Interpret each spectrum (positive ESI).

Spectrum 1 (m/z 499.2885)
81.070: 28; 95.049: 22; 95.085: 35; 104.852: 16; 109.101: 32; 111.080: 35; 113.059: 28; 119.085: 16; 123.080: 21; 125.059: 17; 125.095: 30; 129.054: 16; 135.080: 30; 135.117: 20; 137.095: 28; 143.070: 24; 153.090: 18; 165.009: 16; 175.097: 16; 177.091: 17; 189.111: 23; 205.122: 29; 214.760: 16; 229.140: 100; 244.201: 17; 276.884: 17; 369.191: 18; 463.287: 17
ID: Ion formula probably C26H43O9+. Estimated probability 0.58. It comes off at 8.0 min.
Peak assignments: 81.070 C6H9+ | 95.049 C6H7O+ | 95.085 C7H11+ | 109.101 C8H13+ | 111.080 C7H11O+ | 113.059 C6H9O2+ | 119.085 C9H11+ | 123.080 C8H11O+ | 125.059 C7H9O2+ | 125.095 C8H13O+ | 129.054 C6H9O3+ | 135.080 C9H11O+ | 135.117 C10H15+ | 137.095 C9H13O+ | 143.070 C7H11O3+ | 153.090 C9H13O2+ | 177.091 C11H13O2+ | 189.111 C9H17O4+ | 205.122 C13H17O2+

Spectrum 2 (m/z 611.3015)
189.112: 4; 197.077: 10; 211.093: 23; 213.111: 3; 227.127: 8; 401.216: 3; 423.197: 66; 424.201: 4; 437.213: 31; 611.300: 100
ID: Ion formula probably C29H48NaO12+. It comes off at 8.2 min.
Peak assignments: 189.112 C9H17O4+ | 197.077 C8H14NaO4+ | 211.093 C9H16NaO4+ | 213.111 C11H17O4+ | 227.127 C12H19O4+ | 401.216 C20H33O8+ | 423.197 C20H32NaO8+ (C9H16O4 lost) | 437.213 C21H34NaO8+ (C8H14O4 lost) | 611.300 C29H48NaO12+ (precursor)

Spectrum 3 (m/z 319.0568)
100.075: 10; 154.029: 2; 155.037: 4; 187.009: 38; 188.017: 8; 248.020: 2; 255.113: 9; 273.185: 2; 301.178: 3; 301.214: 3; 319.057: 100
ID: Ion C10H20N2NaO2S3+, likely [M+Na]+ of C10H20N2O2S3; structure open. Estimated probability 0.78. It comes off at 8.2 min.
Peak assignments: 100.075 C5H10NO+ | 154.029 C5H9NNaOS+ (C5H11NOS2 lost) | 188.017 C5H11NNaOS2+ (C5H9NOS lost) | 248.020 C7H15NNaOS3+ (C3H5NO lost) | 255.113 C10H20N2NaO2S+ (S2 lost) | 319.057 C10H20N2NaO2S3+ (precursor)
Ranked candidates for C10H20N2O2S3 [M+Na]+: CCN(CC)C(=O)SSSC(=O)N(CC)CC (in silico) 20% | none of these 80%

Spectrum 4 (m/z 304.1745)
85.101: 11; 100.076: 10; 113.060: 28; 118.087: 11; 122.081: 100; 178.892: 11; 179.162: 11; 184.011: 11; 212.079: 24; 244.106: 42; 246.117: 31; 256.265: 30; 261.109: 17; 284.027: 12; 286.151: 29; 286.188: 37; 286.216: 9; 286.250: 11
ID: Composition C14H26NO6+; not identified further. A better scan would help confirm this. It comes off at 7.6 min.

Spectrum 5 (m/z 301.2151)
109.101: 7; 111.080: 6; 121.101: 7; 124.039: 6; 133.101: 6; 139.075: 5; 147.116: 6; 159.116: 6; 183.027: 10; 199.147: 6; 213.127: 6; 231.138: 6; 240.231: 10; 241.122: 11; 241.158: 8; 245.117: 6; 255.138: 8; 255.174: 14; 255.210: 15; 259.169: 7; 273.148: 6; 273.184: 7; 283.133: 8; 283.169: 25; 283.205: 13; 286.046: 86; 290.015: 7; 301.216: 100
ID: Ion formula probably C20H29O2+. It comes off at 8.1 min.

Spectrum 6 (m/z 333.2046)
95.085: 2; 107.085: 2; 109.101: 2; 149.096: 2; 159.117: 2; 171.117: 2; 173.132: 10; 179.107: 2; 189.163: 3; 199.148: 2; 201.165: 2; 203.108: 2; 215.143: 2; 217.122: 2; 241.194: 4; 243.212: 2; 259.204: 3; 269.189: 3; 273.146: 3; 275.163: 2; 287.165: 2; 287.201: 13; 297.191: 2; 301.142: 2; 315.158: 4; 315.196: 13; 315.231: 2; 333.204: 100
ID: Ion C20H29O4+, likely [M+H]+ of C20H28O4; structure open. Estimated probability 0.93. It comes off at 7.5 min.
Peak assignments: 95.085 C7H11+ | 107.085 C8H11+ | 109.101 C8H13+ | 149.096 C10H13O+ (C10H16O3 lost) | 159.117 C12H15+ (C8H14O4 lost) | 171.117 C13H15+ (C7H14O4 lost) | 173.132 C13H17+ (C7H12O4 lost) | 179.107 C11H15O2+ (C9H14O2 lost) | 189.163 C14H21+ (C6H8O4 lost) | 199.148 C15H19+ (C5H10O4 lost) | 215.143 C15H19O+ (C5H10O3 lost) | 217.122 C14H17O2+ (C6H12O2 lost) | 241.194 C18H25+ (C2H4O4 lost) | 259.204 C18H27O+ (C2H2O3 lost) | 269.189 C19H25O+ (CH2O2 + H2O lost) | 275.163 C17H23O3+ (C3H6O lost) | 333.204 C20H29O4+ (precursor)

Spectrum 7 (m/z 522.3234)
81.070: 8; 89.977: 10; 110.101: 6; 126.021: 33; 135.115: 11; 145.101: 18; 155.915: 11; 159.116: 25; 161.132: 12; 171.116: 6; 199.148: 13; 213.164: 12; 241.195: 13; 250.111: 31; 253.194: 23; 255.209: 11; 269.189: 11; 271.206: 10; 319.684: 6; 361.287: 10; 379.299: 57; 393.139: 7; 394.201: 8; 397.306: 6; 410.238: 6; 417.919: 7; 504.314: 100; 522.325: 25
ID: Ion C29H48NO5S+, likely [M+H-2H2O]+ of C29H51NO7S; structure open. Likely class: Steroids and steroid derivatives. Estimated probability 0.83. It comes off at 7.4 min.
Peak assignments: 81.070 C6H9+ | 126.021 C2H8NO3S+ | 135.115 C10H15+ | 145.101 C11H13+ | 159.116 C12H15+ | 161.132 C12H17+ | 171.116 C13H15+ | 199.148 C15H19+ | 213.164 C16H21+ | 241.195 C18H25+ | 253.194 C19H25+ | 255.209 C19H27+ | 269.189 C19H25O+ | 361.287 C27H37+ (C2H11NO5S lost) | 379.299 C27H39O+ (C2H9NO4S lost) | 522.325 C29H48NO5S+ (precursor)
Ranked candidates for C29H51NO7S [M+H-2H2O]+: CC(CCCC(C)C1CCC2C3C(O)CC4CC(O)CCC4(C)C3CC(O)C12C)C(=O)NCCS(=O)(=O)O 45% | none of these 55%

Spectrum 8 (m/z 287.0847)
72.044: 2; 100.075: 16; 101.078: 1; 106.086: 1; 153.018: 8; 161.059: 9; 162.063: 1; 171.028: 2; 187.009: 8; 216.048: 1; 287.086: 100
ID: Small ions: 106.086 C4H12NO2+, 100.075 C5H10NO+, 72.044 C3H6NO+. No formula scored well. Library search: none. It comes off at 7.7 min.

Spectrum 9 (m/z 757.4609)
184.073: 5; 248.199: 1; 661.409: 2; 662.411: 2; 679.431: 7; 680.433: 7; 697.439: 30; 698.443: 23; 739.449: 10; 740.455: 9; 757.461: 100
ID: Ion formula probably C42H65N2O10+. A better scan would help confirm this. Estimated probability 0.86. It comes off at 8.0 min.
Peak assignments: 184.073 C9H12O4+• | 248.199 C16H26NO+ | 661.409 C41H57O7+ (CH8N2O3 lost) | 679.431 C40H59N2O7+ (C2H6O3 lost) | 680.433 C37H62NO10+ (C5H3N lost) | 697.439 C40H61N2O8+ (C2H4O2 lost) | 739.449 C42H63N2O9+ (H2O lost) | 757.461 C42H65N2O10+ (precursor)

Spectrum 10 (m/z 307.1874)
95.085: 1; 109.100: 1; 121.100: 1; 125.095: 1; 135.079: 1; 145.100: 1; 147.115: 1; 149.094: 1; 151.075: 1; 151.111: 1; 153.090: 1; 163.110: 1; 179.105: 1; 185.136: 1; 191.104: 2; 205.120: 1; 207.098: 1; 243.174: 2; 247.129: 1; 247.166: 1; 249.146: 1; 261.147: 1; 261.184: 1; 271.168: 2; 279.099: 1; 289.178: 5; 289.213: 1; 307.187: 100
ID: Ion formula probably C16H28NaO4+. Another ion of the same compound would help confirm this. It comes off at 7.5 min.

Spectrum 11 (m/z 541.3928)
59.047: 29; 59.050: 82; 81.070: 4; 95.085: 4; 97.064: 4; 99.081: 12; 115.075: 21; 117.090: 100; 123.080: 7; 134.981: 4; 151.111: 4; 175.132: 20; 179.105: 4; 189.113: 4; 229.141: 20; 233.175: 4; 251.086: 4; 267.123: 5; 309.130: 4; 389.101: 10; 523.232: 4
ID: [M+H]+ of C27H56O10, probably PPG (9), CC(O)COC(C)COC(C)COC(C)COC(C)COC(C)COC(C)COC(C)COC(C)CO. Likely class: Organooxygen compounds. Estimated probability 0.74. It comes off at 7.8 min.
Peak assignments: 59.050 C3H7O+ | 81.070 C6H9+ | 95.085 C7H11+ | 97.064 C6H9O+ | 99.081 C6H11O+ | 115.075 C6H11O2+ | 117.090 C6H13O2+ | 123.080 C8H11O+ | 151.111 C10H15O+ | 175.132 C9H19O3+ | 179.105 C11H15O2+
Ranked candidates for C27H56O10 [M+H]+: PPG (9), CC(O)COC(C)COC(C)COC(C)COC(C)COC(C)COC(C)COC(C)COC(C)CO 74% | none of these 26%

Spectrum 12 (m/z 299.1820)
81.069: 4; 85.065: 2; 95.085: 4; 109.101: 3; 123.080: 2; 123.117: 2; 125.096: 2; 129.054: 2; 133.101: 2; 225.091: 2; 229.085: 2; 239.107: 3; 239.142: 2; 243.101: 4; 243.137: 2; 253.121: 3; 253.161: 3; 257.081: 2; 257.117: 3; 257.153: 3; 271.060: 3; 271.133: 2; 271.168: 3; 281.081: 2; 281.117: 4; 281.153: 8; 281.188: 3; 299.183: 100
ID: Small ions: 133.101 C10H13+, 109.101 C8H13+, 95.085 C7H11+, 85.065 C5H9O+, 81.069 C6H9+. No formula scored well. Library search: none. It comes off at 7.7 min.

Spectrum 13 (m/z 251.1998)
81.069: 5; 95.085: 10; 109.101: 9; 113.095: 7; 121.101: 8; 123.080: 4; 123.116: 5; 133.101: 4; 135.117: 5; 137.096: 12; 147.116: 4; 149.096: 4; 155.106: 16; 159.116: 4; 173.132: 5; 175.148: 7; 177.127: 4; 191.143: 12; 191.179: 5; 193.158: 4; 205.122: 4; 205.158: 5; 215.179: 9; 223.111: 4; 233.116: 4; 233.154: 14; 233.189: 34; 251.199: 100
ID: Ion C16H27O2+, likely [M+H]+ of C16H26O2; structure open. Estimated probability 0.76. It comes off at 7.8 min.
Peak assignments: 81.069 C6H9+ (C10H18O2 lost) | 95.085 C7H11+ (C9H16O2 lost) | 109.101 C8H13+ (C8H14O2 lost) | 113.095 C7H13O+ (C9H14O lost) | 121.101 C9H13+ (C7H14O2 lost) | 123.080 C8H11O+ (C8H16O lost) | 123.116 C9H15+ (C7H12O2 lost) | 133.101 C10H13+ (C6H14O2 lost) | 135.117 C10H15+ (C6H12O2 lost) | 137.096 C9H13O+ (C7H14O lost) | 147.116 C11H15+ (C5H12O2 lost) | 149.096 C10H13O+ (C6H14O lost) | 155.106 C9H15O2+ (C7H12 lost) | 173.132 C13H17+ (C3H10O2 lost) | 175.148 C13H19+ (C3H8O2 lost) | 177.127 C12H17O+ (C4H10O lost) | 191.143 C13H19O+ (C3H8O lost) | 191.179 C14H23+ (C2H4O2 lost) | 193.158 C13H21O+ (C3H6O lost) | 205.158 C14H21O+ (C2H6O lost) | 215.179 C16H23+ (2 H2O lost) | 233.189 C16H25O+ (H2O lost) | 251.199 C16H27O2+ (precursor)

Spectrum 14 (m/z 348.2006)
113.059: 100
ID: Ion formula probably C16H30NO7+. A better scan would help confirm this. Estimated probability 0.80. It comes off at 7.6 min.
Peak assignments: 113.059 C6H9O2+

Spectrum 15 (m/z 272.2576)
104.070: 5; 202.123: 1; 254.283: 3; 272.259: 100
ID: Ion C16H34NO2+, likely [M+H]+ of C16H33NO2; structure open. Likely class: Carboxylic acids and derivatives. Estimated probability 0.77. It comes off at 7.9 min.
Peak assignments: 104.070 C4H10NO2+ (C12H24 lost) | 272.259 C16H34NO2+ (precursor)
Ranked candidates for C16H33NO2 [M+H]+: 2-(Dodecyldimethylammonio)acetate, CCCCCCCCCCCC[N+](C)(C)CC(=O)[O-] 33% | none of these 67%

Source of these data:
Source given for the study: environmental samples
Mass spectrometer: LTQ Orbitrap Elite
Study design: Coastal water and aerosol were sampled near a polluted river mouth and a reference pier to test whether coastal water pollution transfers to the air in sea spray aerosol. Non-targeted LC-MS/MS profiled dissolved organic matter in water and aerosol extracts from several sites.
Sample: setting: coastal air; method: LC-MS/MS positive mode, LTQ Orbitrap Elite; site: Imperial Beach; material: aerosol; latitude and longitude as deposited: 32.58 N, 117.13 W
Dataset: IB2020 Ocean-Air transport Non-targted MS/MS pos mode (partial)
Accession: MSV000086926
